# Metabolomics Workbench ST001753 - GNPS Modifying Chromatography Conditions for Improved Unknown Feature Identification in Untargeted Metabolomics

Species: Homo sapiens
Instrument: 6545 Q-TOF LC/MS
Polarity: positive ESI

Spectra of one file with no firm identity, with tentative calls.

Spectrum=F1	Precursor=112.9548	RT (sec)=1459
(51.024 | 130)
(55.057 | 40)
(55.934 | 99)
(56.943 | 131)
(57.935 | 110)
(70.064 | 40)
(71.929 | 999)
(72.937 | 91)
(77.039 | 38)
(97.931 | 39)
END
Reads as inorganic or metal-containing ion.

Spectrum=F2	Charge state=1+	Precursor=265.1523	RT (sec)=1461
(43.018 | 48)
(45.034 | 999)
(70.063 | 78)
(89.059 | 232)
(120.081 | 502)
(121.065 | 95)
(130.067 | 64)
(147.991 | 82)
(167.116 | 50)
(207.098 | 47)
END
Fragments with one fitting formula: 89.059 C4H9O2+.

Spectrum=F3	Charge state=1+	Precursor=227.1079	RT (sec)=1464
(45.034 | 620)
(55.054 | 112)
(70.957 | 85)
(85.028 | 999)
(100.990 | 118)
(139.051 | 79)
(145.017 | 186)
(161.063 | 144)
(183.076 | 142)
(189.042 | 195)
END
Fragments with one fitting formula: 85.028 C4H5O2+, 55.054 C4H7+.

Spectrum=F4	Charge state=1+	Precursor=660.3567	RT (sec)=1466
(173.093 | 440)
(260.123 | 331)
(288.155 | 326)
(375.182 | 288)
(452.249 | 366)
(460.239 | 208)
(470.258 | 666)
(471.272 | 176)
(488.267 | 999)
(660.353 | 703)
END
Tentative composition C28H50N7O11+.
Peak assignments: 660.353 C28H50N7O11+ (precursor); 488.267 C16H38N7O10+; 471.272 C26H37N3O5+•; 460.239 C19H34N5O8+; 375.182 C10H27N6O9+; 288.155 C12H22N3O5+; 260.123 C10H18N3O5+
Candidates for C28H49N7O11 [M+H]+, with the chance of each: CC(C)CC(NC(=O)C(N)CO)C(=O)NC(CO)C(=O)NC(CC(C)C)C(=O)NC(CO)C(=O)N1CCCC1C(=O)NCC(=O)O, p=0.38; not listed, p=0.62

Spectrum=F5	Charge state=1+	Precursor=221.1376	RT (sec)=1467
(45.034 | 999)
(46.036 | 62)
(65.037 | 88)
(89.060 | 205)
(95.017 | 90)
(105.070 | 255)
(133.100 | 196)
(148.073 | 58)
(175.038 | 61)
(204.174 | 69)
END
Fragments with one fitting formula: 105.070 C8H9+, 89.060 C4H9O2+, 45.034 C2H5O+.

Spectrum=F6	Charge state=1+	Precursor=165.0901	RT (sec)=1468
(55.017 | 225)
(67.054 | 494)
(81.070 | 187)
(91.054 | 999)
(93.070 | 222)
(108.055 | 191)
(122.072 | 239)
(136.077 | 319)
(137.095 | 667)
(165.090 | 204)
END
Neutral losses: CO to 137.095. Fragments with one fitting formula: 137.095 C9H13O+, 93.070 C7H9+, 91.054 C7H7+, 81.070 C6H9+, 67.054 C5H7+, 55.017 C3H3O+.

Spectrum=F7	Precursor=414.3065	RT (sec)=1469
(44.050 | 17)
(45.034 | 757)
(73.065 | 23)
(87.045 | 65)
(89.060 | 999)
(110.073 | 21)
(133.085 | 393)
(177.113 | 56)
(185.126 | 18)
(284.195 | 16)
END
C19H44NO8+; most likely C19H40O8 as [M+NH4]+. No structure assigned.
Peak assignments: 177.113 C8H17O4+; 133.085 C6H13O3+; 89.060 C4H9O2+; 87.045 C4H7O2+; 45.034 C2H5O+
Candidates for C19H40O8 [M+NH4]+, with the chance of each: CCC(C)COCCOCCOCCOCCOCCOCCOCCO, p=0.15; CCCCCOCCOCCOCCOCCOCCOCCOCCO, p=0.08; CC(C)CCOCCOCCOCCOCCOCCOCCOCCO, p=0.05; not listed, p=0.72

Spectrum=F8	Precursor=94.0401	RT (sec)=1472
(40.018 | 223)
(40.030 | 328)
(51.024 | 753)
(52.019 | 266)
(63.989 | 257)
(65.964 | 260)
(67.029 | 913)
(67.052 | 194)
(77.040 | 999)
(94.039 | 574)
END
Tentative composition C4H4N3+. This spectrum alone may not be enough to confirm it.

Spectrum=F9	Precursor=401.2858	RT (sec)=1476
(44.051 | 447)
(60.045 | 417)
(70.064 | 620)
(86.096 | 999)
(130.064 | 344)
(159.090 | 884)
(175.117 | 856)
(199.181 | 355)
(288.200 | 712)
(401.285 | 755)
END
Fragments with one fitting formula: 86.096 C5H12N+.

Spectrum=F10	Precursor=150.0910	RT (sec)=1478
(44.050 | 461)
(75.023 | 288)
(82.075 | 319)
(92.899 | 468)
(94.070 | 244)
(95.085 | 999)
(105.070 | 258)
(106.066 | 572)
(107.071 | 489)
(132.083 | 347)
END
Tentative composition C9H12NO+. This scan alone may not settle the call.

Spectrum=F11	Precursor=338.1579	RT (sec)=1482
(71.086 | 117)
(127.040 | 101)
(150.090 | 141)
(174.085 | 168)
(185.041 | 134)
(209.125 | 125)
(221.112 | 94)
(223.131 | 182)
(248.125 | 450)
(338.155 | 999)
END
Unknown.

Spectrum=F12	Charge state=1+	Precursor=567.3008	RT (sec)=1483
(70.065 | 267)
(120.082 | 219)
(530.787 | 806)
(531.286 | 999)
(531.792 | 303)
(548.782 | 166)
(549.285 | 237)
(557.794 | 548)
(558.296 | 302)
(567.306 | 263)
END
Fragments with one fitting formula: 70.065 C4H8N+.

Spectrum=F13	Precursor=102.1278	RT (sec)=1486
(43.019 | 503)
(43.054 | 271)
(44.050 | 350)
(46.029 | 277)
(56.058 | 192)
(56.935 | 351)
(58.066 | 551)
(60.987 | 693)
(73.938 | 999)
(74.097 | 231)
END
Tentative composition C6H16N+. This spectrum alone may not be enough to confirm it. Much of the strong signal is not assigned to this ion.

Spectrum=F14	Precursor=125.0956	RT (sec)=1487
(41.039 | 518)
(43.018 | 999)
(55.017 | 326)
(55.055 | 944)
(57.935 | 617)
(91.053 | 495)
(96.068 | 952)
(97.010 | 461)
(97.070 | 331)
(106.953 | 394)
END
Fragments with one fitting formula: 55.055 C4H7+, 41.039 C3H5+.

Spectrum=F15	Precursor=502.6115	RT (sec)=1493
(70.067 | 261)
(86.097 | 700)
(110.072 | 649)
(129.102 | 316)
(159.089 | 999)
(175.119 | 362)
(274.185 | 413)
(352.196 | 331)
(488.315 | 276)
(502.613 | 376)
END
Fragments with one fitting formula: 129.102 C6H13N2O+.

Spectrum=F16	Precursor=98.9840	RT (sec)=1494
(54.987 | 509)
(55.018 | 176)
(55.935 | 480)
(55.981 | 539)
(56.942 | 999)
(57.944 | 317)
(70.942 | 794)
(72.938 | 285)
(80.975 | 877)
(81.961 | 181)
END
Reads as inorganic or metal-containing ion.

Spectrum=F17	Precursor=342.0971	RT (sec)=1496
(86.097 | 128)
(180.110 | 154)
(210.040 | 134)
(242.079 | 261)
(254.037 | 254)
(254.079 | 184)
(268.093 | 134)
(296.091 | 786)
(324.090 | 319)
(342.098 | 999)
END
Tentative composition C18H16NO6+.

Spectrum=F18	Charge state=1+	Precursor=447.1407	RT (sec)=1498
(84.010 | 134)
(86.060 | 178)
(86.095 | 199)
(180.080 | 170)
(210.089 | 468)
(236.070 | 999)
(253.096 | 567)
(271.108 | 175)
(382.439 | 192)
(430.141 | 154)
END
Neutral losses: C6H8O6 to 271.108. Fragments with one fitting formula: 86.060 C4H8NO+.

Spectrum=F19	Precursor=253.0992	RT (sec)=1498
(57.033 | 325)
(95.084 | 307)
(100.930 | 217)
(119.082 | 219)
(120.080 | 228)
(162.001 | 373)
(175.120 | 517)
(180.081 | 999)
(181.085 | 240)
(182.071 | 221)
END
Fragments with one fitting formula: 120.080 C8H10N+.

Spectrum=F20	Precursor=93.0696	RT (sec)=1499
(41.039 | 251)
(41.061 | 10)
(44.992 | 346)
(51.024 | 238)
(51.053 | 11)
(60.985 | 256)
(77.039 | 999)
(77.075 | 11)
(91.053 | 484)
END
Tentative composition C7H9+. This spectrum alone may not be enough to confirm it.
Peak assignments: 77.039 C6H5+ loss of CH4; 51.024 C4H3+ loss of C3H6; 41.039 C3H5+ loss of C4H4

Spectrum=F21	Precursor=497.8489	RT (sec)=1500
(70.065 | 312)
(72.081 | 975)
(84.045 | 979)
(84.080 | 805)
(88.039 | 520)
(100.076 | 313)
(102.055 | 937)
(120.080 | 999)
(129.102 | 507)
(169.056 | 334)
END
Fragments with one fitting formula: 129.102 C6H13N2O+, 102.055 C4H8NO2+, 100.076 C5H10NO+, 88.039 C3H6NO2+, 72.081 C4H10N+, 70.065 C4H8N+.

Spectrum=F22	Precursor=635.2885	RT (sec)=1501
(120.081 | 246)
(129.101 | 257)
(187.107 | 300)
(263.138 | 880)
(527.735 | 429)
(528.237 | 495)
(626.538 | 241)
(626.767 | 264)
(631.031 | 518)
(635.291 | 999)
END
Fragments with one fitting formula: 120.081 C8H10N+.

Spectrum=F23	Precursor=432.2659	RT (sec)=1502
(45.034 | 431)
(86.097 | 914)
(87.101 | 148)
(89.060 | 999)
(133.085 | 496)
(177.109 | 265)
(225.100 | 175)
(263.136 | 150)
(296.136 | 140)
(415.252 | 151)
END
Fragments with one fitting formula: 89.060 C4H9O2+, 86.097 C5H12N+.

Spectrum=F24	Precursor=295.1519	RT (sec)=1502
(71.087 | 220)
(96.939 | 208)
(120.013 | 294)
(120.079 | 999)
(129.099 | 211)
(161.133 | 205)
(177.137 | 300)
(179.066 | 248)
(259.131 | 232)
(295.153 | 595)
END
Neutral losses: 2 H2O to 259.131.

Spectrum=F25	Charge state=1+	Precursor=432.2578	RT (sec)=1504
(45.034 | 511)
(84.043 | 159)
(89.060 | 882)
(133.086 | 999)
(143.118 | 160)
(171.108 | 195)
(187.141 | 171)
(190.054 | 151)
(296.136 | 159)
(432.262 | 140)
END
Fragments with one fitting formula: 143.118 C7H15N2O+, 133.086 C6H13O3+.

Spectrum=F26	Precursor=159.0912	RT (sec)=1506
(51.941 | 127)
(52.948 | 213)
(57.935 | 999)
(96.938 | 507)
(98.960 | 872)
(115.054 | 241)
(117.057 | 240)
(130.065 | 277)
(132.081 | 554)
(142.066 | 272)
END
Neutral losses: HCN to 132.081. Fragments with one fitting formula: 132.081 C9H10N+, 115.054 C9H7+.

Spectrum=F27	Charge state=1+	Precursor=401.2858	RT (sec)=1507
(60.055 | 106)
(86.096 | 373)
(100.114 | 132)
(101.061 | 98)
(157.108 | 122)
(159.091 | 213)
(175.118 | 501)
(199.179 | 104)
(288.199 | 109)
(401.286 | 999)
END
Fragments with one fitting formula: 159.091 C10H11N2+, 157.108 C6H13N4O+, 86.096 C5H12N+.

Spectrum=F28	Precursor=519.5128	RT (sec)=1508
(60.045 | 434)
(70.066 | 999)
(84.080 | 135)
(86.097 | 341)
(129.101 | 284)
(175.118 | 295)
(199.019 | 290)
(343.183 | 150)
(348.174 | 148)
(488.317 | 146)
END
Fragments with one fitting formula: 84.080 C5H10N+, 60.045 C2H6NO+.

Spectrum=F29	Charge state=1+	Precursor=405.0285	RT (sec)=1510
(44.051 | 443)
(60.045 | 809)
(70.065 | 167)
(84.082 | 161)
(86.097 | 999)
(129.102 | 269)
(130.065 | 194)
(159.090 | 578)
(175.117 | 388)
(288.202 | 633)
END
Fragments with one fitting formula: 130.065 C9H8N+, 129.102 C6H13N2O+, 86.097 C5H12N+, 70.065 C4H8N+.

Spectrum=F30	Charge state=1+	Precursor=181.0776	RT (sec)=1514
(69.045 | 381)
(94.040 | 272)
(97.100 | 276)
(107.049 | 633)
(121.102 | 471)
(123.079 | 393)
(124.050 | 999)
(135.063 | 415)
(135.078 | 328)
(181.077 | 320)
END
Unassigned.

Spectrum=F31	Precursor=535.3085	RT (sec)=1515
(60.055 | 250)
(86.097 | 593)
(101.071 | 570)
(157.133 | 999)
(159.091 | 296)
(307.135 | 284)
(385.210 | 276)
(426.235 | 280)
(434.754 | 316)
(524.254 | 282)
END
Fragments with one fitting formula: 159.091 C10H11N2+, 157.133 C8H17N2O+.

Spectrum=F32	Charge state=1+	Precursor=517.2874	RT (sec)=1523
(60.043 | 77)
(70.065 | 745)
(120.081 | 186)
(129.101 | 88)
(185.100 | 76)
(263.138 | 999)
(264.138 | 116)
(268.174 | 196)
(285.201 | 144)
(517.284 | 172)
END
Fragments with one fitting formula: 120.081 C8H10N+, 70.065 C4H8N+.

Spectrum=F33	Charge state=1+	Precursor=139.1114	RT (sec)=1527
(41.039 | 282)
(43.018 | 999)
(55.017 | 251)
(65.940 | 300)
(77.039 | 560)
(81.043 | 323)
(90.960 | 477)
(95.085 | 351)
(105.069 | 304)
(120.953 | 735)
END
Tentative composition C9H15O+. Much of the strong signal is not assigned to this ion.

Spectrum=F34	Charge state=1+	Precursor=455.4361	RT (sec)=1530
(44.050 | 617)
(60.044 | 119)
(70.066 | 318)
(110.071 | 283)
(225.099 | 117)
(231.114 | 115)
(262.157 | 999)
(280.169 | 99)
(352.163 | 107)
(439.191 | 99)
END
Fragments with one fitting formula: 110.071 C5H8N3+, 60.044 C2H6NO+.
